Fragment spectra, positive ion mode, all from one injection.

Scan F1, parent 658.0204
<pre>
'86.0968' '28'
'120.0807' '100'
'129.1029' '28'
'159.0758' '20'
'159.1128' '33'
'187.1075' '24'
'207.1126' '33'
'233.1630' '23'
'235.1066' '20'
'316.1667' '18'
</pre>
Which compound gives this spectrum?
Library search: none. No formula scored well. By mass alone: 159.1128 C7H15N2O2+, 120.0807 C8H10N+, 86.0968 C5H12N+. Commonly read as 120.0807 (phenylalanine immonium), 86.0968 (leucine or isoleucine immonium), though other structures fit. Eluted at 4.7 min.

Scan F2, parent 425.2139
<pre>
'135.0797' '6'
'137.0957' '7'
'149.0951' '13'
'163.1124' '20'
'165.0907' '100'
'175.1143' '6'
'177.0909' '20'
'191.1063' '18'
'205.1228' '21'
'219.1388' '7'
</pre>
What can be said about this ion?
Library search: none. No formula scored well. By mass alone: 163.1124 C11H15O+, 137.0957 C9H13O+. Eluted at 10.7 min.

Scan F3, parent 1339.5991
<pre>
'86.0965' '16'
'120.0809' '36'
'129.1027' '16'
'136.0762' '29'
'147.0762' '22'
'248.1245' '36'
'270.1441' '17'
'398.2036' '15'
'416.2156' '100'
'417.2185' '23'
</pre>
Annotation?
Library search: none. No formula scored well. By mass alone: 147.0762 C5H11N2O3+, 136.0762 C8H10NO+, 120.0809 C8H10N+. Commonly read as 136.0762 (tyrosine immonium), 120.0809 (phenylalanine immonium), though other structures fit. Eluted at 6.3 min.

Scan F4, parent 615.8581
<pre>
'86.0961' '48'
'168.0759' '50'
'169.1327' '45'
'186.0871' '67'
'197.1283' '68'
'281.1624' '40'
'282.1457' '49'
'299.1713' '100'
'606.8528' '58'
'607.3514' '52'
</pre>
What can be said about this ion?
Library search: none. No formula scored well. By mass alone: 86.0961 C5H12N+. Commonly read as 86.0961 (leucine or isoleucine immonium), though other structures fit. Eluted at 4.6 min.

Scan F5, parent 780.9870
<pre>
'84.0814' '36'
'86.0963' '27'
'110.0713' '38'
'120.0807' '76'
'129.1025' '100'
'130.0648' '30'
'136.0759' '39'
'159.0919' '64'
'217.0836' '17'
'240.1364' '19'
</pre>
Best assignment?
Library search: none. No formula scored well. By mass alone: 159.0919 C10H11N2+, 129.1025 C6H13N2O+, 120.0807 C8H10N+. Commonly read as 159.0919 (tryptophan immonium), 120.0807 (phenylalanine immonium), though other structures fit. Eluted at 5.9 min.

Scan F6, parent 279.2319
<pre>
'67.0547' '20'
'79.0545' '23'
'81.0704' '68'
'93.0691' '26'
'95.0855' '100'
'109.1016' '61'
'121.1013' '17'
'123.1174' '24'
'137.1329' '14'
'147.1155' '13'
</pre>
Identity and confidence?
Probably FA 18:3, C18H30O2, as [M+H]+. Confidence 0.81. Eluted at 8.2 min.

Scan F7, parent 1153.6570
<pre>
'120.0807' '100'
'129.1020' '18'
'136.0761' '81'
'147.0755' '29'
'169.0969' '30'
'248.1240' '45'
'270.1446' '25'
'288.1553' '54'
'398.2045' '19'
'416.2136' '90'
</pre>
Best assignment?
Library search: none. No formula scored well. By mass alone: 169.0969 C8H13N2O2+, 136.0761 C8H10NO+, 120.0807 C8H10N+. Commonly read as 136.0761 (tyrosine immonium), 120.0807 (phenylalanine immonium), though other structures fit. Eluted at 6.3 min.

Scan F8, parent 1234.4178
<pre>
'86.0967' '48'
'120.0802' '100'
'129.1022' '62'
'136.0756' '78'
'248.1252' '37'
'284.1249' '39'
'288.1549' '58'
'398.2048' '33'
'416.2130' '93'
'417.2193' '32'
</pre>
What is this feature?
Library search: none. No formula scored well. By mass alone: 136.0756 C8H10NO+, 129.1022 C6H13N2O+, 120.0802 C8H10N+. Commonly read as 136.0756 (tyrosine immonium), 120.0802 (phenylalanine immonium), though other structures fit. Eluted at 6.2 min.

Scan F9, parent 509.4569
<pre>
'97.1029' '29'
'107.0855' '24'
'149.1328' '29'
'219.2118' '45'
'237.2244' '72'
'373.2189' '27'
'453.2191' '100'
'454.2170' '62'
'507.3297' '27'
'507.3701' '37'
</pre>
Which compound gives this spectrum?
Fragment formulas: 149.1328 C11H17+, 107.0855 C8H11+. Tentative composition C32H61O4+. Eluted at 8.4 min.

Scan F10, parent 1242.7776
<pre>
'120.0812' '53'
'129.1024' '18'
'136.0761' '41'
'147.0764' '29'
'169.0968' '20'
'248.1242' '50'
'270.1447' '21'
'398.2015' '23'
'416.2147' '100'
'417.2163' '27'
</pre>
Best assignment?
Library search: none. No formula scored well. By mass alone: 147.0764 C5H11N2O3+, 136.0761 C8H10NO+, 120.0812 C8H10N+. Commonly read as 136.0761 (tyrosine immonium), 120.0812 (phenylalanine immonium), though other structures fit. Eluted at 6.3 min.

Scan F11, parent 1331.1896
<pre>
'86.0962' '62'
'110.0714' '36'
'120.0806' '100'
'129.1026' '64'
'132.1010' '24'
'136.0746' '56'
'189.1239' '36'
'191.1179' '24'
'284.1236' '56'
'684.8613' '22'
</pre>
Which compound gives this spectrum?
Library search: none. No formula scored well. By mass alone: 129.1026 C6H13N2O+, 120.0806 C8H10N+, 86.0962 C5H12N+. Commonly read as 120.0806 (phenylalanine immonium), 86.0962 (leucine or isoleucine immonium), though other structures fit. Eluted at 5.9 min.

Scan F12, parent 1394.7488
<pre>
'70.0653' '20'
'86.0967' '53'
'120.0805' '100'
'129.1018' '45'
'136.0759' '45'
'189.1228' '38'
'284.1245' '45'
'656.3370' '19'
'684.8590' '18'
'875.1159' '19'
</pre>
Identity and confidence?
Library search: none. No formula scored well. By mass alone: 136.0759 C8H10NO+, 120.0805 C8H10N+, 86.0967 C5H12N+. Commonly read as 136.0759 (tyrosine immonium), 120.0805 (phenylalanine immonium), though other structures fit. Eluted at 6.1 min.

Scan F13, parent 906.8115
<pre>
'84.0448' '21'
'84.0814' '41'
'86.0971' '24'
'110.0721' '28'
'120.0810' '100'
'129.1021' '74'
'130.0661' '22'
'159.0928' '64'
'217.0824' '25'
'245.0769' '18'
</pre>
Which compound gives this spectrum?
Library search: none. No formula scored well. By mass alone: 129.1021 C6H13N2O+, 120.0810 C8H10N+, 84.0448 C4H6NO+. Commonly read as 120.0810 (phenylalanine immonium), 84.0448 (glutamate or glutamine fragment), though other structures fit. Eluted at 5.9 min.

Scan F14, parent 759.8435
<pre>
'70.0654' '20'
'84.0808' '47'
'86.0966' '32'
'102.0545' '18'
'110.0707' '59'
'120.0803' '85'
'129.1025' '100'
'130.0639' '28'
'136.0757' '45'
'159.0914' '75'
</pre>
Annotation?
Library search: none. No formula scored well. By mass alone: 159.0914 C10H11N2+, 129.1025 C6H13N2O+, 120.0803 C8H10N+. Commonly read as 159.0914 (tryptophan immonium), 120.0803 (phenylalanine immonium), though other structures fit. Eluted at 5.9 min.

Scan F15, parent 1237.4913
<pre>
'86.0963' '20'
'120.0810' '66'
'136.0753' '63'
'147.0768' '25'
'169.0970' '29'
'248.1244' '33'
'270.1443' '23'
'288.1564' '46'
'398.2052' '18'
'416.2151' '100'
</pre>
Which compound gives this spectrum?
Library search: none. No formula scored well. By mass alone: 169.0970 C8H13N2O2+, 136.0753 C8H10NO+, 120.0810 C8H10N+. Commonly read as 136.0753 (tyrosine immonium), 120.0810 (phenylalanine immonium), though other structures fit. Eluted at 6.3 min.

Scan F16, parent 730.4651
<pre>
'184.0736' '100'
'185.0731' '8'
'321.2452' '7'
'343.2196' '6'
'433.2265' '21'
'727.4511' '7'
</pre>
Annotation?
Probably PS 32:3, C38H68NO10P, as [M+H]+. Confidence 0.72. Eluted at 7.8 min.

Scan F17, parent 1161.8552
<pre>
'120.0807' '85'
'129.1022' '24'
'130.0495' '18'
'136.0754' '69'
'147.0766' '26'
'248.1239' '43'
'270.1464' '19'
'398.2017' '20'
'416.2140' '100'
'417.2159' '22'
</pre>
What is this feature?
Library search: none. No formula scored well. By mass alone: 147.0766 C5H11N2O3+, 136.0754 C8H10NO+, 120.0807 C8H10N+. Commonly read as 136.0754 (tyrosine immonium), 120.0807 (phenylalanine immonium), though other structures fit. Eluted at 6.4 min.

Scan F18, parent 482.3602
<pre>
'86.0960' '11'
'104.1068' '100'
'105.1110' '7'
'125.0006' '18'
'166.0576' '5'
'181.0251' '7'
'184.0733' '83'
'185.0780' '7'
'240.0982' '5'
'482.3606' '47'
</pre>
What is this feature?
Probably LPC O-16:0, C24H52NO6P, as [M+H]+. Confidence 0.74. Eluted at 7.2 min.

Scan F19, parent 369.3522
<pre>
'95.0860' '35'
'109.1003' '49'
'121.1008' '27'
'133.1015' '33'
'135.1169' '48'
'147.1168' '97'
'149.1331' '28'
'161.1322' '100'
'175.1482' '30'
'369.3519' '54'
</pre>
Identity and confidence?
[M+H-H2O]+ of C27H46O; best candidate, uncertain: Cholesterol, CC(C)CCCC(C)C1CCC2C3CC=C4CC(O)CCC4(C)C3CCC12C. Likely class: Steroids and steroid derivatives. Confidence 0.58. Eluted at 11.0 min.
Ranked candidates for C27H46O [M+H-H2O]+: Cholesterol, CC(C)CCCC(C)C1CCC2C3CC=C4CC(O)CCC4(C)C3CCC12C: 58% | something else: 42%

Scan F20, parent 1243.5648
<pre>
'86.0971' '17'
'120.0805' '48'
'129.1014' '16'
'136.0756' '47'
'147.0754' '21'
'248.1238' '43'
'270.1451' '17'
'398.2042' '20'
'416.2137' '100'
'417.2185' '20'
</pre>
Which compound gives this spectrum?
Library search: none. No formula scored well. By mass alone: 136.0756 C8H10NO+, 120.0805 C8H10N+. Commonly read as 136.0756 (tyrosine immonium), 120.0805 (phenylalanine immonium), though other structures fit. Eluted at 6.2 min.

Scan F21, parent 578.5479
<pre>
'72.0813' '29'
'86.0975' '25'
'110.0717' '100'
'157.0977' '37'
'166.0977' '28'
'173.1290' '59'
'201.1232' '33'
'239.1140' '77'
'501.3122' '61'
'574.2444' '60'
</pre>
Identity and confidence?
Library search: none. No formula scored well. By mass alone: 173.1290 C8H17N2O2+, 157.0977 C7H13N2O2+, 110.0717 C5H8N3+. Commonly read as 110.0717 (histidine immonium), though other structures fit. Eluted at 3.7 min.

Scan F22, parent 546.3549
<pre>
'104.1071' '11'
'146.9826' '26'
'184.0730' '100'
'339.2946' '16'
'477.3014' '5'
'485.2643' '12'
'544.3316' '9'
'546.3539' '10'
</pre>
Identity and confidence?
Tentatively the lipid LPC 20:3 (C28H52NO7P, [M+H]+). Confidence 0.70. Eluted at 7.0 min.

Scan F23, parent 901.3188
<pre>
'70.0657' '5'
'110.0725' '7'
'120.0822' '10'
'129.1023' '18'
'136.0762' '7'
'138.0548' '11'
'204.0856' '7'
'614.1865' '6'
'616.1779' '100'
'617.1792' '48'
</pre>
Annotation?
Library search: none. No formula scored well. By mass alone: 138.0548 C7H8NO2+, 136.0762 C8H10NO+, 129.1023 C6H13N2O+. Eluted at 6.1 min.

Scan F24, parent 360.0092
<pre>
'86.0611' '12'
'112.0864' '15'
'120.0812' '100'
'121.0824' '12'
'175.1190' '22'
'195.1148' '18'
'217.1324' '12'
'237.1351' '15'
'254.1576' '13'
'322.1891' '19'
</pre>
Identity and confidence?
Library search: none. No formula scored well. By mass alone: 120.0812 C8H10N+. Commonly read as 120.0812 (phenylalanine immonium), though other structures fit. Eluted at 3.5 min.

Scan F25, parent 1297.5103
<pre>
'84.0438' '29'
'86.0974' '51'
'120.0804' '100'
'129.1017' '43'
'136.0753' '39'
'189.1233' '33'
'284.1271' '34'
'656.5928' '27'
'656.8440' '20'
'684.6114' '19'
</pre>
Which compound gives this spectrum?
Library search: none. No formula scored well. By mass alone: 136.0753 C8H10NO+, 120.0804 C8H10N+. Commonly read as 136.0753 (tyrosine immonium), 120.0804 (phenylalanine immonium), though other structures fit. Eluted at 6.1 min.

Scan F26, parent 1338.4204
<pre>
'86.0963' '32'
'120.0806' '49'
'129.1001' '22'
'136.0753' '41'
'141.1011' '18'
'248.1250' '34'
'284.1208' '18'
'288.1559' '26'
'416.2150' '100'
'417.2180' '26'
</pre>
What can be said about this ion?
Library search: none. No formula scored well. By mass alone: 136.0753 C8H10NO+, 120.0806 C8H10N+, 86.0963 C5H12N+. Commonly read as 136.0753 (tyrosine immonium), 120.0806 (phenylalanine immonium), 86.0963 (leucine or isoleucine immonium), though other structures fit. Eluted at 6.4 min.

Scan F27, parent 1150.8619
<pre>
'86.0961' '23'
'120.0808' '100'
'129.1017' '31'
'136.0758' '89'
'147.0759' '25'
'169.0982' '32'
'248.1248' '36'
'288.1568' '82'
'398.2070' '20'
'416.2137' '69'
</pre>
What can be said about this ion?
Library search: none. No formula scored well. By mass alone: 136.0758 C8H10NO+, 120.0808 C8H10N+, 86.0961 C5H12N+. Commonly read as 136.0758 (tyrosine immonium), 120.0808 (phenylalanine immonium), 86.0961 (leucine or isoleucine immonium), though other structures fit. Eluted at 6.4 min.

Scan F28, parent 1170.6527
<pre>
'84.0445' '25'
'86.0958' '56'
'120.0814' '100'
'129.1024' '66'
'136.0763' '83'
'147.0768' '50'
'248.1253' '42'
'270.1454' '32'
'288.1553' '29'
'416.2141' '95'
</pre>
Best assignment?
Tentative composition C55H88N13O15+. Confidence 0.54. Eluted at 6.3 min.

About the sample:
Organism: Homo sapiens
MS platform: maXis
Preparation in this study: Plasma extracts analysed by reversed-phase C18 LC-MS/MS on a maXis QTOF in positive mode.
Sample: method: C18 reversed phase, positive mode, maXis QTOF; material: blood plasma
Data set: ONR - Human-Plasma - QTOF
